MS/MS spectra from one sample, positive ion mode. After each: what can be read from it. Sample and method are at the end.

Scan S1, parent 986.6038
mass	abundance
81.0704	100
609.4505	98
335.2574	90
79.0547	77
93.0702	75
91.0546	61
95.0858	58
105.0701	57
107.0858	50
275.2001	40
Low-mass fragments fit 107.0858 C8H11+, 105.0701 C8H9+, 95.0858 C7H11+, 93.0702 C7H9+, 91.0546 C7H7+, 81.0704 C6H9+, 79.0547 C6H7+. Possible markers: 91.0546 (benzyl or tropylium). CE 27.5.

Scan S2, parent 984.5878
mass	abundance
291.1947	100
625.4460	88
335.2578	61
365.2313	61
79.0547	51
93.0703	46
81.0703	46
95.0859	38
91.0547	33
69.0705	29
Low-mass fragments fit 95.0859 C7H11+, 93.0703 C7H9+, 91.0547 C7H7+, 81.0703 C6H9+, 79.0547 C6H7+. Possible markers: 91.0547 (benzyl or tropylium). CE 27.5.

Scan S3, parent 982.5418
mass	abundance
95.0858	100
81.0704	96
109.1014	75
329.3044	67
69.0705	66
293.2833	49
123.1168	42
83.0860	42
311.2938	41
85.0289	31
Low-mass fragments fit 123.1168 C9H15+, 109.1014 C8H13+, 95.0858 C7H11+, 85.0289 C4H5O2+, 83.0860 C6H11+, 81.0704 C6H9+. CE 27.5.

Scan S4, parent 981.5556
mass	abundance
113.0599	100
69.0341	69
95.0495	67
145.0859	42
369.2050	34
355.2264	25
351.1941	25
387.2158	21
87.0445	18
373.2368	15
Low-mass fragments fit 145.0859 C7H13O3+, 113.0599 C6H9O2+, 95.0495 C6H7O+, 87.0445 C4H7O2+. CE 27.5.

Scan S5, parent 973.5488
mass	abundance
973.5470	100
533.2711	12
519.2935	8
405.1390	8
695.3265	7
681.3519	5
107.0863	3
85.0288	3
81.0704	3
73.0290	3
Low-mass fragments fit 85.0288 C4H5O2+, 81.0704 C6H9+. CE 27.5.

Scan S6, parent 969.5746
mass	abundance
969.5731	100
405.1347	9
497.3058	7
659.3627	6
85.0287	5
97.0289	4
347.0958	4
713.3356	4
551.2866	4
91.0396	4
Likely formula C49H86O17 ([M+Na]+, ion C49H86NaO17+). Confidence 0.76. CE 27.5.
Peak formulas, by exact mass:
85.0287 C4H5O2+
91.0396 C3H7O3+
97.0289 C5H5O2+
347.0958 C12H20NaO10+
405.1347 C24H21O6+
497.3058 C34H41O3+
551.2866 C29H43O10+
713.3356 C33H54NaO15+
969.5731 C49H86NaO17+ precursor

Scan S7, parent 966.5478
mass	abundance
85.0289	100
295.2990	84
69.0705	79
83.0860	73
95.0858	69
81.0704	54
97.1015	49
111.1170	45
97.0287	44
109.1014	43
Likely formula C43H80O22 ([M+NH4]+, ion C43H84NO22+). Confidence 0.75. CE 27.5.
Peak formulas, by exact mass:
69.0705 C5H9+
81.0704 C6H9+
83.0860 C6H11+
85.0289 C4H5O2+
95.0858 C7H11+
97.0287 C5H5O2+
97.1015 C7H13+
109.1014 C8H13+
111.1170 C8H15+
295.2990 C20H39O+
Chance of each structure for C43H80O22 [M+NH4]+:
CCCCCCCCC(CCCCCCCC)(COC1OC(CO)C(OC2OC(CO)C(O)C(O)C2O)C(O)C1O)COC1OC(CO)C(OC2OC(CO)C(O)C(O)C2O)C(O)C1O: 0.38
other: 0.62

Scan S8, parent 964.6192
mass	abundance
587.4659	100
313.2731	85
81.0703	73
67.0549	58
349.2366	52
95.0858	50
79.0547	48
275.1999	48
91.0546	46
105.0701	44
Low-mass fragments fit 105.0701 C8H9+, 95.0858 C7H11+, 91.0546 C7H7+, 81.0703 C6H9+, 79.0547 C6H7+. Possible markers: 91.0546 (benzyl or tropylium). CE 27.5.

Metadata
Species named by the depositors: Crataegus pinnatifida
MS platform: Q Exactive
Title: Reference metabolome of Crataegus pinnatifida, several tissues, redundant spectra removed
